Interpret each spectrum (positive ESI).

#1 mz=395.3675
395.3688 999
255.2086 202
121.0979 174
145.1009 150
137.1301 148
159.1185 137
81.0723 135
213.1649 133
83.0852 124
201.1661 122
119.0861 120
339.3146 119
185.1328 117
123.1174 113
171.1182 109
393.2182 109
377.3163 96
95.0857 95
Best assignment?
Best ion formula, uncertain: C29H47+. A better scan would help confirm this. It comes off at 7.8 min.

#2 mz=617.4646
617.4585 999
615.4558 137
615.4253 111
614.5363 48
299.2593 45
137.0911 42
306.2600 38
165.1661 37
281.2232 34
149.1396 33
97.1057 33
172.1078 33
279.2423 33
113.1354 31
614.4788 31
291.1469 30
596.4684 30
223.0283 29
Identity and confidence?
Fragments with one fitting formula: 172.1078 C7H14N3O2+, 149.1396 C5H17N4O+. No confident formula. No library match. It comes off at 7.8 min.

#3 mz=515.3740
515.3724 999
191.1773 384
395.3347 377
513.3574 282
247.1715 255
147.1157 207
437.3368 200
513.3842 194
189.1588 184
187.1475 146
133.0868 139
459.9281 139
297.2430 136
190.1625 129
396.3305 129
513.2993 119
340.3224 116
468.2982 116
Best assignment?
Best ion formula, uncertain: C32H51O5+. It comes off at 7.8 min.

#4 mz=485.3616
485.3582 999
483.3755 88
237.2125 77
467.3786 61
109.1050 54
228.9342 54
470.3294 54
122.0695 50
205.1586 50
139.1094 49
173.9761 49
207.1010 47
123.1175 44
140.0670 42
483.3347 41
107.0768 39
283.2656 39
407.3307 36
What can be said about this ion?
Best ion formula, uncertain: C29H50NaO4+. Another ion of the same compound would help confirm this. It comes off at 7.8 min.

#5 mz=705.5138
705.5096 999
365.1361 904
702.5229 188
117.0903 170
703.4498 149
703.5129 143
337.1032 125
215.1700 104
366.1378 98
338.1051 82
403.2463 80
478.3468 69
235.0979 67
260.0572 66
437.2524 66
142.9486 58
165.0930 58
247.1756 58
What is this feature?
No confident formula. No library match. It comes off at 7.8 min.

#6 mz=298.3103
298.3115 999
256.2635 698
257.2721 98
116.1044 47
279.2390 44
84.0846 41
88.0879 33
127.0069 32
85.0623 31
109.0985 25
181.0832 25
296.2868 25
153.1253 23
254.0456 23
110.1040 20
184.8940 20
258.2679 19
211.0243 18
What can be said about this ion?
Ion C19H40NO+, likely [M+H]+ of C19H39NO; structure open. A better scan would help confirm this. Confidence 0.81. It comes off at 7.9 min.
Possible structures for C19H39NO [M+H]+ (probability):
Hexadecanoic acid propylamide, CCCCCCCCCCCCCCCC(=O)NCCC (0.14)
something else (0.86)
Peaks:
298.3115: C19H40NO+ (precursor)
256.2635: C16H34NO+

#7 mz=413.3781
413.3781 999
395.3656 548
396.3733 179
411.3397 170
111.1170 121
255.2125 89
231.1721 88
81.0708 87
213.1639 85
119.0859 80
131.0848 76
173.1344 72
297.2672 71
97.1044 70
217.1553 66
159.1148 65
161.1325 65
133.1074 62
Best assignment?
Composition C29H49O+; not identified further. It comes off at 7.8 min.

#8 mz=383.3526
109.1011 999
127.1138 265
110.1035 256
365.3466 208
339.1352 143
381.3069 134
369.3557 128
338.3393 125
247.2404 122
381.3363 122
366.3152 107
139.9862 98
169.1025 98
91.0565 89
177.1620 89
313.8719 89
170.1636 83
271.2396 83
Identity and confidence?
Composition C24H47O3+; not identified further. It comes off at 7.8 min.

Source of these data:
Species: Homo sapiens
Acquired on: maXis
Material: feces
Project: Danone fermentation study
